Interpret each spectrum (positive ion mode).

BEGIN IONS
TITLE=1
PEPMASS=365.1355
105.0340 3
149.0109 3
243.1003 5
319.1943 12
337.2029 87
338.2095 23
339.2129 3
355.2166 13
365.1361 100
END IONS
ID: Ion formula probably C20H22NaO5+. This scan alone may not settle the call. Some main peaks are unassigned, so the spectrum may be mixed. It comes off at 8.1 min.

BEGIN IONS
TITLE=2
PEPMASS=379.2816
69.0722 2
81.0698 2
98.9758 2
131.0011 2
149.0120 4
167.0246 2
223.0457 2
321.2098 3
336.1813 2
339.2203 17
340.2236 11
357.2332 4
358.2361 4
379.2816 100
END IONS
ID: Ion formula probably C23H39O4+. This scan alone may not settle the call. It comes off at 8.1 min.

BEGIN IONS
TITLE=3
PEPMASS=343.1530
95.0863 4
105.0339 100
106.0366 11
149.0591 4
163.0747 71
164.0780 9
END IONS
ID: [M+H]+ of C20H22O5; best candidate, uncertain: Di(propylene glycol) dibenzoate, CC(COCC(C)OC(=O)c1ccccc1)OC(=O)c1ccccc1. Likely class: Benzene and substituted derivatives. (p = 0.60). It comes off at 8.2 min.
Peak formulas, by exact mass: m/z 105.0339 C7H5O+ | m/z 149.0591 C9H9O2+ | m/z 163.0747 C10H11O2+
Chance of each structure for C20H22O5 [M+H]+: 0.60 Di(propylene glycol) dibenzoate, CC(COCC(C)OC(=O)c1ccccc1)OC(=O)c1ccccc1 | 0.11 2-(2-benzoyloxypropoxy)propyl benzoate, CC(COC(=O)c1ccccc1)OCC(C)OC(=O)c1ccccc1 | 0.10 3-(3-benzoyloxypropoxy)propyl benzoate, O=C(OCCCOCCCOC(=O)c1ccccc1)c1ccccc1 | 0.09 2-(1-benzoyloxypropan-2-yloxy)propyl benzoate, CC(COC(=O)c1ccccc1)OC(C)COC(=O)c1ccccc1 | 0.10 other

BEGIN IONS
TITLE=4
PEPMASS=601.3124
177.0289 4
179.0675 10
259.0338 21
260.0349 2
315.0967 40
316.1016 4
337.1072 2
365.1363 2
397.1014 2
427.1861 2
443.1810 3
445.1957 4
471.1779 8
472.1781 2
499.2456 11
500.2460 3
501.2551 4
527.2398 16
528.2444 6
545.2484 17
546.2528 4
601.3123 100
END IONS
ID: Ion C28H51NaO10P+, likely [M+Na]+ of C28H51O10P; structure open. (p = 0.85). It comes off at 8.3 min.
Peak formulas, by exact mass: m/z 177.0289 C4H11NaO4P+ | m/z 179.0675 C8H12NaO3+ | m/z 259.0338 C8H13NaO6P+ | m/z 315.0967 C12H21NaO6P+ | m/z 337.1072 C13H22O8P+ | m/z 427.1861 C19H33NaO7P+ | m/z 443.1810 C19H33NaO8P+ | m/z 471.1779 C20H33NaO9P+ | m/z 501.2551 C23H43NaO8P+ | m/z 527.2398 C24H41NaO9P+ (loss of C4H10O) | m/z 545.2484 C24H43NaO10P+ (loss of C4H8) | m/z 601.3123 C28H51NaO10P+ (precursor)

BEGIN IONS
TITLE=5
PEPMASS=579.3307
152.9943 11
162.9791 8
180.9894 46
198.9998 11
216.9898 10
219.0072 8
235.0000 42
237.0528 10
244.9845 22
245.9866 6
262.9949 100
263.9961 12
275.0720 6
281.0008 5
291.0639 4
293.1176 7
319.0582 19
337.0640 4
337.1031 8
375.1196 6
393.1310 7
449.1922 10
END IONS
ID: Ion formula probably C28H52O10P+. (p = 0.67). It comes off at 8.3 min.
Peak formulas, by exact mass: m/z 152.9943 C3H6O5P+ | m/z 162.9791 C4H4O5P+ | m/z 180.9894 C4H6O6P+ | m/z 198.9998 C4H8O7P+ | m/z 216.9898 C7H6O6P+ | m/z 235.0000 C7H8O7P+ | m/z 244.9845 C8H6O7P+ | m/z 262.9949 C8H8O8P+ | m/z 337.1031 C13H22O8P+ | m/z 393.1310 C16H26O9P+ | m/z 449.1922 C20H34O9P+

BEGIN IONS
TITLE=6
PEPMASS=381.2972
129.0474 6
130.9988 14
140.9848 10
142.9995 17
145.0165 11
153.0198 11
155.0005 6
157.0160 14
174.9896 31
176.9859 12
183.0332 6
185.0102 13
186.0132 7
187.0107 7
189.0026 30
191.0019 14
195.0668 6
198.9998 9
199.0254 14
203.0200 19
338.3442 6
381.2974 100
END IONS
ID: Composition C21H42NaO4+; not identified further. This ion alone may not settle the call. Some main peaks are unassigned, so the spectrum may be mixed. It comes off at 8.5 min.

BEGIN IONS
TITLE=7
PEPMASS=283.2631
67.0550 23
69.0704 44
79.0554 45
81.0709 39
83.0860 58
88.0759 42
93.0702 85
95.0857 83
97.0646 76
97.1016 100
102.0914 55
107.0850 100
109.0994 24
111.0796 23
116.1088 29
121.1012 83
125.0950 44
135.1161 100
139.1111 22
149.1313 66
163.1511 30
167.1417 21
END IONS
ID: Ion C18H35O2+, likely [M+H]+ of C18H34O2; structure open. (p = 0.83). It comes off at 8.5 min.
Peak formulas, by exact mass: m/z 67.0550 C5H7+ | m/z 69.0704 C5H9+ | m/z 79.0554 C6H7+ | m/z 81.0709 C6H9+ | m/z 83.0860 C6H11+ | m/z 93.0702 C7H9+ | m/z 95.0857 C7H11+ | m/z 97.0646 C6H9O+ | m/z 97.1016 C7H13+ | m/z 107.0850 C8H11+ | m/z 111.0796 C7H11O+ | m/z 121.1012 C9H13+ | m/z 125.0950 C8H13O+ | m/z 135.1161 C10H15+ | m/z 139.1111 C9H15O+ | m/z 149.1313 C11H17+

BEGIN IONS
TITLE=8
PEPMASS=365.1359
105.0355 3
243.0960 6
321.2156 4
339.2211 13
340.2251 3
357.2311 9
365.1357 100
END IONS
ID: Ion formula probably C20H22NaO5+. This scan alone may not settle the call. It comes off at 8.6 min.

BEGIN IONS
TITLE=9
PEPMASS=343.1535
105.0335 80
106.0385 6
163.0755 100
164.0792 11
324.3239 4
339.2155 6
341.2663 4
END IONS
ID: [M+H]+ of C20H22O5; best candidate, uncertain: Di(propylene glycol) dibenzoate, CC(COCC(C)OC(=O)c1ccccc1)OC(=O)c1ccccc1. Likely class: Benzene and substituted derivatives. (p = 0.61). It comes off at 8.6 min.
Peak formulas, by exact mass: m/z 105.0335 C7H5O+ | m/z 163.0755 C10H11O2+
Chance of each structure for C20H22O5 [M+H]+: 0.61 Di(propylene glycol) dibenzoate, CC(COCC(C)OC(=O)c1ccccc1)OC(=O)c1ccccc1 | 0.11 2-(2-benzoyloxypropoxy)propyl benzoate, CC(COC(=O)c1ccccc1)OCC(C)OC(=O)c1ccccc1 | 0.10 3-(3-benzoyloxypropoxy)propyl benzoate, O=C(OCCCOCCCOC(=O)c1ccccc1)c1ccccc1 | 0.09 2-(1-benzoyloxypropan-2-yloxy)propyl benzoate, CC(COC(=O)c1ccccc1)OC(C)COC(=O)c1ccccc1 | 0.09 other

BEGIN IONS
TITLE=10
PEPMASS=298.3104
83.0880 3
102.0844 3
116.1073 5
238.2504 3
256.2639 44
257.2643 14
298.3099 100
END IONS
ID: Ion C19H40NO+, likely [M+H]+ of C19H39NO; structure open. Likely class: Fatty Acyls. This scan alone may not settle the call. (p = 0.92). It comes off at 8.7 min.
Peak formulas, by exact mass: m/z 116.1073 C6H14NO+ | m/z 256.2639 C16H34NO+ (loss of C3H6) | m/z 298.3099 C19H40NO+ (precursor)
Chance of each structure for C19H39NO [M+H]+: 0.10 Hexadecanoic acid propylamide, CCCCCCCCCCCCCCCC(=O)NCCC | 0.90 other

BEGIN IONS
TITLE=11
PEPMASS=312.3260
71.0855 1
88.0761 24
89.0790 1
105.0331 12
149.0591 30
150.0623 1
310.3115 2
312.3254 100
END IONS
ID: Ion C20H42NO+, likely [M+H]+ of C20H41NO; structure open. It comes off at 8.9 min.

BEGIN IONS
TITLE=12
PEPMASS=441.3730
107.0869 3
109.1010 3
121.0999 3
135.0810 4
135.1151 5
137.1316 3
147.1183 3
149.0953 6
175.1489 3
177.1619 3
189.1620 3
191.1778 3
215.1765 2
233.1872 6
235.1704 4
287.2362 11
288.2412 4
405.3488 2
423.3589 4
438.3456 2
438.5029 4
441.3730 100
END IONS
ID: Ion C30H49O2+, likely [M+H]+ of C30H48O2; structure open. Likely class: Prenol lipids. This scan alone may not settle the call. (p = 0.91). It comes off at 8.9 min.
Peak formulas, by exact mass: m/z 107.0869 C8H11+ | m/z 109.1010 C8H13+ | m/z 135.0810 C9H11O+ | m/z 137.1316 C10H17+ | m/z 147.1183 C11H15+ | m/z 149.0953 C10H13O+ | m/z 175.1489 C13H19+ | m/z 235.1704 C15H23O2+ | m/z 287.2362 C20H31O+ | m/z 405.3488 C30H45+ (loss of 2 H2O) | m/z 441.3730 C30H49O2+ (precursor)
Chance of each structure for C30H48O2 [M+H]+: 0.26 11-oxo-alpha-amyrin, CC1CCC2(C)CCC3(C)C(=CC(=O)C4C5(C)CCC(O)C(C)(C)C5CCC43C)C2C1C | 0.18 11-oxo-beta-amyrin, CC1(C)CCC2(C)CCC3(C)C(=CC(=O)C4C5(C)CCC(O)C(C)(C)C5CCC43C)C2C1 | 0.56 other

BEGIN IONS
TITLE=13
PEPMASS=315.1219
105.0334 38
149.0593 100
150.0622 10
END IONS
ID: [M+H]+ of C18H18O5; probably Diethylene glycol dibenzoate, O=C(OCCOCCOC(=O)c1ccccc1)c1ccccc1 or a near isomer. (p = 0.89). It comes off at 9.1 min.
Peak formulas, by exact mass: m/z 105.0334 C7H5O+ | m/z 149.0593 C9H9O2+
Chance of each structure for C18H18O5 [M+H]+: 0.42 Diethylene glycol dibenzoate, O=C(OCCOCCOC(=O)c1ccccc1)c1ccccc1 | 0.58 other

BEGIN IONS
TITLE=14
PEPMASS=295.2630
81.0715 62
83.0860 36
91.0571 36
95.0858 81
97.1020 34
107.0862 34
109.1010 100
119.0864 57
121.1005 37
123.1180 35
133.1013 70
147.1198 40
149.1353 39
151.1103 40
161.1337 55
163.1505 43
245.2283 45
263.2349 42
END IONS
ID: Ion formula probably C19H35O2+. (p = 0.90). It comes off at 9.1 min.
Peak formulas, by exact mass: m/z 83.0860 C6H11+ | m/z 95.0858 C7H11+ | m/z 97.1020 C7H13+ | m/z 107.0862 C8H11+ | m/z 109.1010 C8H13+ | m/z 119.0864 C9H11+ | m/z 121.1005 C9H13+ | m/z 123.1180 C9H15+ | m/z 133.1013 C10H13+ | m/z 161.1337 C12H17+ | m/z 245.2283 C18H29+ (loss of CH6O2)

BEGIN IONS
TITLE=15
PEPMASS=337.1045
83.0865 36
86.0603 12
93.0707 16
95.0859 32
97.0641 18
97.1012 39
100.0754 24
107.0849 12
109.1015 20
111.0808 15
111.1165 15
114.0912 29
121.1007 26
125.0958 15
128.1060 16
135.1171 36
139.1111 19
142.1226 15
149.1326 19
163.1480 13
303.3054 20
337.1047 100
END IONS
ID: Ion formula probably C18H18NaO5+. This scan alone may not settle the call. It comes off at 9.2 min.

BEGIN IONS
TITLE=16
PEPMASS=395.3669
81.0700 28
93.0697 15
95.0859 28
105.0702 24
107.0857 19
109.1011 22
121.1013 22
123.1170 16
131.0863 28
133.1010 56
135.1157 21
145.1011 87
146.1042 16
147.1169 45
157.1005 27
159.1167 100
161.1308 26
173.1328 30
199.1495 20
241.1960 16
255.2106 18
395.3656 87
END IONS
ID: Ion formula probably C29H47+. Likely class: Steroids and steroid derivatives. (p = 0.88). It comes off at 9.2 min.
Peak formulas, by exact mass: m/z 81.0700 C6H9+ | m/z 93.0697 C7H9+ | m/z 95.0859 C7H11+ | m/z 105.0702 C8H9+ | m/z 107.0857 C8H11+ | m/z 109.1011 C8H13+ | m/z 121.1013 C9H13+ | m/z 123.1170 C9H15+ | m/z 131.0863 C10H11+ | m/z 133.1010 C10H13+ | m/z 135.1157 C10H15+ | m/z 145.1011 C11H13+ | m/z 147.1169 C11H15+ | m/z 157.1005 C12H13+ | m/z 159.1167 C12H15+ | m/z 173.1328 C13H17+ | m/z 199.1495 C15H19+ | m/z 241.1960 C18H25+ | m/z 255.2106 C19H27+ | m/z 395.3656 C29H47+ (precursor)
Chance of each structure: 0.19 Ikshusterol, CCC(CCC(C)C1CCC2C3C(O)C=C4CC(O)CCC4(C)C3CCC12C)C(C)C as [M+H-2H2O]+ | 0.04 Stigmast-4-ene-3,6-diol, CCC(CCC(C)C1CCC2C3CC(O)C4=CC(O)CCC4(C)C3CCC12C)C(C)C as [M+H-2H2O]+ | 0.04 CCC(CCC(C)C1CCC2C3C=CC4=CC=CCC4(C)C3CCC12C)C(C)C as [M+H]+ | 0.73 other

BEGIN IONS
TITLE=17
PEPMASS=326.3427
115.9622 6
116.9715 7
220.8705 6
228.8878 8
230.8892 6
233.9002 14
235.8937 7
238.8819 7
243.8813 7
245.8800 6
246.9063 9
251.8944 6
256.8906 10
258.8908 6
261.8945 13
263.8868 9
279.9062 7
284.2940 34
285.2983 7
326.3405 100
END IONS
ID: Composition C21H44NO+; not identified further. This scan alone may not settle the call. It comes off at 9.3 min.

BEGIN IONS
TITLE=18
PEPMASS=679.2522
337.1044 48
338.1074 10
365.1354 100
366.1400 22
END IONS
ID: Ranked ion formulas (unconfirmed): C40H39O10+ (96% of fragment height). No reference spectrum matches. It comes off at 9.4 min.

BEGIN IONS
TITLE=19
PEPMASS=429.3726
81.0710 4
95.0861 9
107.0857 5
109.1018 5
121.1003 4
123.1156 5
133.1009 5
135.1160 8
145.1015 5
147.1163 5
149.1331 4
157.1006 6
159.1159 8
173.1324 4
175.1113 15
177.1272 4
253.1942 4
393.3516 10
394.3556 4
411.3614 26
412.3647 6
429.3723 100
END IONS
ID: [M+H]+ of C29H48O2; a weak lead is CCC(CCC(C)C1CCC2C3C(=O)C=C4CC(O)CCC4(C)C3CCC12C)C(C)C or something close to it. Likely class: Steroids and steroid derivatives. (p = 0.51). It comes off at 9.4 min.
Peak formulas, by exact mass: m/z 81.0710 C6H9+ | m/z 95.0861 C7H11+ | m/z 107.0857 C8H11+ | m/z 109.1018 C8H13+ | m/z 121.1003 C9H13+ | m/z 133.1009 C10H13+ | m/z 135.1160 C10H15+ | m/z 145.1015 C11H13+ | m/z 147.1163 C11H15+ | m/z 149.1331 C11H17+ | m/z 157.1006 C12H13+ | m/z 159.1159 C12H15+ | m/z 173.1324 C13H17+ | m/z 175.1113 C12H15O+ | m/z 177.1272 C12H17O+ | m/z 393.3516 C29H45+ (loss of 2 H2O) | m/z 411.3614 C29H47O+ (loss of H2O) | m/z 429.3723 C29H49O2+ (precursor)
Chance of each structure for C29H48O2 [M+H]+: 0.24 CCC(CCC(C)C1CCC2C3C(=O)C=C4CC(O)CCC4(C)C3CCC12C)C(C)C | 0.10 6alpha-hydroxystigmast-4-en-3-one, CCC(CCC(C)C1CCC2C3CC(O)C4=CC(=O)CCC4(C)C3CCC12C)C(C)C | 0.05 CCC(CCC(C)C1CCC2C3C(C=O)=C4CC(O)CCC4(C)C3CCC12C)C(C)C | 0.61 other

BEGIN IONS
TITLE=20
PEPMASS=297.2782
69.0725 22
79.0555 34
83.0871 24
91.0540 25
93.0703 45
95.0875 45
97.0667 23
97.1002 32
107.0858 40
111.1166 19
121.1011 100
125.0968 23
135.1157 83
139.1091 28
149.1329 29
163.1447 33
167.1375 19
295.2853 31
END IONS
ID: Tentatively the lipid FA 18:1 methyl ester (C19H36O2, [M+H]+). This scan alone may not settle the call. (p = 0.65). It comes off at 9.5 min.
Peak formulas, by exact mass: m/z 79.0555 C6H7+ | m/z 91.0540 C7H7+ | m/z 93.0703 C7H9+ | m/z 97.1002 C7H13+ | m/z 107.0858 C8H11+ | m/z 111.1166 C8H15+ | m/z 121.1011 C9H13+ | m/z 125.0968 C8H13O+ | m/z 135.1157 C10H15+ | m/z 149.1329 C11H17+

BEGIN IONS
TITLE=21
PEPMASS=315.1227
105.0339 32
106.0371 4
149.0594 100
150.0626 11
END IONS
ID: [M+H]+ of C18H18O5; probably Diethylene glycol dibenzoate, O=C(OCCOCCOC(=O)c1ccccc1)c1ccccc1 or a near isomer. (p = 0.89). It comes off at 9.5 min.
Peak formulas, by exact mass: m/z 105.0339 C7H5O+ | m/z 149.0594 C9H9O2+
Chance of each structure for C18H18O5 [M+H]+: 0.42 Diethylene glycol dibenzoate, O=C(OCCOCCOC(=O)c1ccccc1)c1ccccc1 | 0.58 other

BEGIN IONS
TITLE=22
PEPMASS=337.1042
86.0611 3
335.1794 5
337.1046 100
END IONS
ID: Ion formula probably C18H18NaO5+. This scan alone may not settle the call. It comes off at 9.6 min.

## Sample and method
Source: Homo sapiens
Mass spectrometer: maXis
Preparation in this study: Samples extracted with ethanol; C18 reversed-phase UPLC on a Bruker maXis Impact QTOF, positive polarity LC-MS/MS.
Material: feces
Method: C18 RP-UPLC maXis Impact positive mode
Clinical group: healthy late preterm infant
Tags: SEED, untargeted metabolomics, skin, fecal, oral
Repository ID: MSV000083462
